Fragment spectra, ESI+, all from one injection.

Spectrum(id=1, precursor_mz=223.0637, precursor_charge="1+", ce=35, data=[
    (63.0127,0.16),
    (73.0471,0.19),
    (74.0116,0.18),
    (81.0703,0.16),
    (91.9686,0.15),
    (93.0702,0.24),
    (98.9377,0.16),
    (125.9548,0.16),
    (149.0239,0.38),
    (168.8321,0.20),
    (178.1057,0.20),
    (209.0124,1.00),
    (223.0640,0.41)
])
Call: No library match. No confident formula. Low-mass fragments fit 93.0702 C7H9+, 81.0703 C6H9+. Elutes at 5.9 min.

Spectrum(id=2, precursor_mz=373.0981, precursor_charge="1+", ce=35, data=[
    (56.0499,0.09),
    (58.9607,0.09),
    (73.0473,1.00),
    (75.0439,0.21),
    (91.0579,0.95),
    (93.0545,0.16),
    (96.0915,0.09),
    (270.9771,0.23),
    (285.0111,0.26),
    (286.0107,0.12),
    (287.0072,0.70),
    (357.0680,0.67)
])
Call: Reads as siloxane background ion. Elutes at 6.0 min.

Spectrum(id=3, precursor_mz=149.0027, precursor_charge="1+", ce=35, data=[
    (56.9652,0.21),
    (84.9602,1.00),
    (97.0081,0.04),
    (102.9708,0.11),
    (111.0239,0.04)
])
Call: Likely calcium adduct ion: CaC5H5N2O+. The spectrum may be mixed. Elutes at 6.2 min.

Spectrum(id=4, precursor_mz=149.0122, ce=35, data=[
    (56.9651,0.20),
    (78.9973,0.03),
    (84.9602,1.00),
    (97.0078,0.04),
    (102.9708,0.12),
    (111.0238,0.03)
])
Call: Likely calcium adduct ion: CaC3H9O4+. The spectrum may be mixed. Elutes at 6.4 min.

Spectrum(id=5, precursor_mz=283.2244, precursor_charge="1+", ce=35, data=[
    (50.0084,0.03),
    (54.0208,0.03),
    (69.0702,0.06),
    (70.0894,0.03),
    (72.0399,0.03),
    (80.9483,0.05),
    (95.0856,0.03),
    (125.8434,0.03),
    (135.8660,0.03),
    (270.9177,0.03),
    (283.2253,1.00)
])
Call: Ion formula C15H32NaO3+; adduct and structure open. Another ion of the same compound would help confirm this. Elutes at 6.6 min.

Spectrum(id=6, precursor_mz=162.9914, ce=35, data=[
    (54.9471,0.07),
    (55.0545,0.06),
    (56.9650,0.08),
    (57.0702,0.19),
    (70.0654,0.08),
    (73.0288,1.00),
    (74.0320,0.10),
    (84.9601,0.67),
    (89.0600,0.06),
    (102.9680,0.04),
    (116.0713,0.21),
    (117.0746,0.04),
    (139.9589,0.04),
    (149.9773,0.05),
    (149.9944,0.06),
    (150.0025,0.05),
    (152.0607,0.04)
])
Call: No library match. No confident formula. The spectrum may be mixed. Elutes at 6.6 min.

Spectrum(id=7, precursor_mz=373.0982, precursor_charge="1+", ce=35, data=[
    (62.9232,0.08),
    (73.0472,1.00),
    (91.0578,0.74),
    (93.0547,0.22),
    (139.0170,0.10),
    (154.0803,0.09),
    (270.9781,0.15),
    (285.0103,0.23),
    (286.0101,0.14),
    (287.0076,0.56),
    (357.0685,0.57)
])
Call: Reads as siloxane background ion. Elutes at 6.8 min.

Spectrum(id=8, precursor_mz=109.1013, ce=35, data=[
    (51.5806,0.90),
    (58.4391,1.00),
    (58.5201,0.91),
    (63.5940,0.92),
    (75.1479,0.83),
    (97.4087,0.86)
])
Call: Ion formula C8H13+; adduct and structure open. This scan alone may not settle the call. Much of the strong signal is not assigned to this ion. Elutes at 6.8 min.

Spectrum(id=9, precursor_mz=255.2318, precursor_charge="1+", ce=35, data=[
    (57.0702,0.77,"C4H9+"),
    (67.0544,0.45,"C5H7+"),
    (69.0702,1.00,"C5H9+"),
    (71.0859,0.53,"C5H11+"),
    (81.0702,0.84,"C6H9+"),
    (83.0858,0.70,"C6H11+"),
    (84.9599,0.54),
    (93.0703,0.63,"C7H9+"),
    (95.0859,0.69,"C7H11+"),
    (97.1015,0.59,"C7H13+"),
    (121.1014,0.49,"C9H13+"),
    (149.9936,0.53),
    (150.0017,0.41),
    (163.1488,0.45),
    (163.8338,0.49)
])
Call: Ion C16H31O2+, likely [M+H]+ of C16H30O2; structure open. The spectrum may be mixed. Elutes at 6.8 min.

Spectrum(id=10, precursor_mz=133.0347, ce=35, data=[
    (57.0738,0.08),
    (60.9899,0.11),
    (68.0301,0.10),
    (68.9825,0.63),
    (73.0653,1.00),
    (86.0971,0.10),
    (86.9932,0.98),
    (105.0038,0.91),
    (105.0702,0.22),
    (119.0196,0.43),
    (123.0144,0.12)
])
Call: Likely magnesium adduct ion: MgC3H9O4+. The spectrum may be mixed. Elutes at 6.9 min.

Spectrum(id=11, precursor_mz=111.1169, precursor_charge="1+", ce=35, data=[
    (55.0181,0.41),
    (55.0544,0.63,"C4H7+"),
    (69.0336,0.28),
    (69.0701,1.00,"C5H9+"),
    (93.0703,0.42),
    (99.8600,0.31)
])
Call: Ion formula C8H15+; adduct and structure open. This scan alone may not settle the call. Elutes at 7.0 min.

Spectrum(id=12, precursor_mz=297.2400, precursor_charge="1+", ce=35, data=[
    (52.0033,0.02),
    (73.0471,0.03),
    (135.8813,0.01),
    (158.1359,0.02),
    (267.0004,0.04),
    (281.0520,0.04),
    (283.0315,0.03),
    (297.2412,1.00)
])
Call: Ion formula C16H34NaO3+; adduct and structure open. Another ion of the same compound would help confirm this. Elutes at 7.2 min.

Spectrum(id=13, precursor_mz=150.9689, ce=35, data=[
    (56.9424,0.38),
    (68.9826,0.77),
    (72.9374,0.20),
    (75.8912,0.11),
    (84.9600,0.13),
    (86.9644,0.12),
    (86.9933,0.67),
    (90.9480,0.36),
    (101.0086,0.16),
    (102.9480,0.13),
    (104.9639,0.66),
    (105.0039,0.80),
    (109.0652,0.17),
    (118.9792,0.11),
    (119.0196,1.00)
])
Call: Likely iron adduct ion: FeC2H7O4+. The spectrum may be mixed. Elutes at 7.2 min.

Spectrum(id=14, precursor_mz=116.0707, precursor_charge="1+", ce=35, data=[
    (50.0098,0.35),
    (62.9463,0.41),
    (63.9743,0.39),
    (70.0654,1.00,"C4H8N+"),
    (76.0218,0.35),
    (88.0760,0.73,"C4H10NO+"),
    (116.0711,0.45,"C5H10NO2+ precursor")
])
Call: Ion C5H10NO2+, likely [M+H]+ of C5H9NO2; structure open. Class: Carboxylic acids and derivatives. Elutes at 7.2 min.
Chance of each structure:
- N-Lactoyl ethanolamine, CC(O)C(=O)NCCO as [M+H-H2O]+ (18%)
- NC(CCCO)C(=O)O as [M+H-H2O]+ (5%)
- N-Formylmorpholine, O=CN1CCOCC1 as [M+H]+ (4%)
- not listed (73%)

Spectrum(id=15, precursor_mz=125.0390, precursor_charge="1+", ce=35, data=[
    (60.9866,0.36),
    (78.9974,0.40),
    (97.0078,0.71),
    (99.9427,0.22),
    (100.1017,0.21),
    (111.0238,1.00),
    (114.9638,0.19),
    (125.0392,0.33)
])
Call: Likely aluminium adduct ion: AlC2H10O4+. The spectrum may be mixed. Elutes at 7.2 min.

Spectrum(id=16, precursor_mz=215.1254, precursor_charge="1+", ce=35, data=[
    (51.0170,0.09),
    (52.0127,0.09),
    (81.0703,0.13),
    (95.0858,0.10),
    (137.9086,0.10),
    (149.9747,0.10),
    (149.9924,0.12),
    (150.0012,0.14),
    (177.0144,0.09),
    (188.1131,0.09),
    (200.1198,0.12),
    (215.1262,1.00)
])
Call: Tentative composition C9H20NaO4+. Another ion of the same compound would help confirm this. Elutes at 7.3 min.

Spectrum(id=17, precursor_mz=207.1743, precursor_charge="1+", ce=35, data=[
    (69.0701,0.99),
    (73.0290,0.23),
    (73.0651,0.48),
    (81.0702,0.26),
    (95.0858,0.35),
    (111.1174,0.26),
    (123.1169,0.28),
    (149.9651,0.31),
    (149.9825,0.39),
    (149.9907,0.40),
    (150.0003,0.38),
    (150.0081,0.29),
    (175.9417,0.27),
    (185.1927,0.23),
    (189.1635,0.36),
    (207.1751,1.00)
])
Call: Tentative composition C14H23O+. Elutes at 7.6 min.

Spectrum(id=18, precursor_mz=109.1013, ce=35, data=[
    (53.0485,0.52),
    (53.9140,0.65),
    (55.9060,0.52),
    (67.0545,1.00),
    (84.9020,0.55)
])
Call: Tentative composition C8H13+. May be an in-source fragment. Much of the strong signal is not assigned to this ion. Elutes at 7.7 min.

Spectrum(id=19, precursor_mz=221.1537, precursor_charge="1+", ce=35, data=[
    (55.0544,0.38,"C4H7+"),
    (57.0703,1.00,"C4H9+"),
    (67.0545,0.33,"C5H7+"),
    (69.0702,0.27,"C5H9+"),
    (81.0702,0.36,"C6H9+"),
    (83.0858,0.27,"C6H11+"),
    (91.0546,0.29,"C7H7+"),
    (105.0703,0.23,"C8H9+"),
    (107.0859,0.26,"C8H11+"),
    (109.1016,0.80,"C8H13+"),
    (111.0808,0.48,"C7H11O+"),
    (121.0651,0.45,"C8H9O+"),
    (133.1015,0.24,"C10H13+"),
    (135.0810,0.29,"C9H11O+"),
    (137.0967,0.55,"C9H13O+"),
    (165.0913,0.24,"C10H13O2+"),
    (175.1486,0.38,"C13H19+"),
    (193.1595,0.58,"C13H21O+")
])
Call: Tentatively 2,6-Di-tert-butyl-1,4-benzoquinone, CC(C)(C)C1=CC(=O)C=C(C(C)(C)C)C1=O or a related isomer (C14H20O2, [M+H]+). Elutes at 7.7 min.
Chance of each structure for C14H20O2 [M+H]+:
- 2,6-Di-tert-butyl-1,4-benzoquinone, CC(C)(C)C1=CC(=O)C=C(C(C)(C)C)C1=O (46%)
- 3,5-Di-tert-butyl-o-benzoquinone, CC(C)(C)C1=CC(=O)C(=O)C(C(C)(C)C)=C1 (7%)
- CC(C)(C)C1=CC(=O)C(C(C)(C)C)=CC1=O (7%)
- O=C1C2(CCCCC2)C(=O)C12CCCCC2 (3%)
- not listed (37%)

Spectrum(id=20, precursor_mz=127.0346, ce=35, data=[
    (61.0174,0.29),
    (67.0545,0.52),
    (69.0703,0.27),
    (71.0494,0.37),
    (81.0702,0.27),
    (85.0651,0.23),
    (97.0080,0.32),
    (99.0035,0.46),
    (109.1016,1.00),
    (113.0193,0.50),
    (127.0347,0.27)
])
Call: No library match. No confident formula. Losses from the precursor: C2H4 to 99.0035. Low-mass fragments fit 67.0545 C5H7+. The spectrum may be mixed. Elutes at 7.8 min.

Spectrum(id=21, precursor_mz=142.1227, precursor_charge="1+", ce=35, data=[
    (53.9257,0.05),
    (57.0702,0.10,"C4H9+"),
    (62.0778,0.05),
    (63.0845,0.04),
    (69.0337,0.09,"C4H5O+"),
    (86.0605,0.82,"C4H8NO+"),
    (136.9150,0.05),
    (142.1232,1.00,"C8H16NO+ precursor")
])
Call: Ion C8H16NO+, likely [M+H]+ of C8H15NO; structure open. Elutes at 8.2 min.
Chance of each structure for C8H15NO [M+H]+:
- 1-(2-methylpropyl)pyrrolidin-2-one, CC(C)CN1CCCC1=O (10%)
- 1-butylpyrrolidin-2-one, CCCCN1CCCC1=O (9%)
- not listed (81%)

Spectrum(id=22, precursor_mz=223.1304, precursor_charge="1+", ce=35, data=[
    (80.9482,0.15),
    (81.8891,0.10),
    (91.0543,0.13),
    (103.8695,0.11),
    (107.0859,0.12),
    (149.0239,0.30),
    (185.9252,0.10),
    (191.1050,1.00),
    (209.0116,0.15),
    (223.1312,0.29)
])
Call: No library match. No confident formula. Losses from the precursor: CH4O to 191.1050. Elutes at 8.3 min.

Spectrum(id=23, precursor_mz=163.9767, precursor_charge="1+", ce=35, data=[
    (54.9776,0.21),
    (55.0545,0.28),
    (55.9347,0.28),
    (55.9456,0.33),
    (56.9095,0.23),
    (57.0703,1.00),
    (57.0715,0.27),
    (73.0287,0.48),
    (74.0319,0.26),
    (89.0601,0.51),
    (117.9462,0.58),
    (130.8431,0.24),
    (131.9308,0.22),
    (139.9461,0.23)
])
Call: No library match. No confident formula. Elutes at 8.4 min.

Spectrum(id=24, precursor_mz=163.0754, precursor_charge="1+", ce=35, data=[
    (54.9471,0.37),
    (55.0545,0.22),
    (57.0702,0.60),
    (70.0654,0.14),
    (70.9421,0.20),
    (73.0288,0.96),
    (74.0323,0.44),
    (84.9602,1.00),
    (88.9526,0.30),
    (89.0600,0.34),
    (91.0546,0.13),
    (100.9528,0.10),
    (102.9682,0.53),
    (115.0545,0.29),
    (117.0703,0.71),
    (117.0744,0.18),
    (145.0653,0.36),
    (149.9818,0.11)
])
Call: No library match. No confident formula. Losses from the precursor: H2O to 145.0653, CH2O2 to 117.0703. Low-mass fragments fit 117.0703 C9H9+, 115.0545 C9H7+, 91.0546 C7H7+, 70.0654 C4H8N+, 57.0702 C4H9+, 55.0545 C4H7+. The spectrum may be mixed. Elutes at 8.5 min.

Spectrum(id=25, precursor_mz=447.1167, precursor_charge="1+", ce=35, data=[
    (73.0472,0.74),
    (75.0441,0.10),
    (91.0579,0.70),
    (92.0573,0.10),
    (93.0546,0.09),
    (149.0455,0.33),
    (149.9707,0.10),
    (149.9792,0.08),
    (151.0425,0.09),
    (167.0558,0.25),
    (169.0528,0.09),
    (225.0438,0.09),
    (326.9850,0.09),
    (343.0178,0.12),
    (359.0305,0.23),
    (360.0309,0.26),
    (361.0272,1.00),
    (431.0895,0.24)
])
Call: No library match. No confident formula. Low-mass fragments fit 93.0546 C3H9O3+, 75.0441 C3H7O2+. Elutes at 8.6 min.

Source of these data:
Organism: Vibrio cholerae
Acquired on: Thermo Fusion Orbitrap
Strain: N16961 background
Method: rp pos
Material: bacterial cells
Run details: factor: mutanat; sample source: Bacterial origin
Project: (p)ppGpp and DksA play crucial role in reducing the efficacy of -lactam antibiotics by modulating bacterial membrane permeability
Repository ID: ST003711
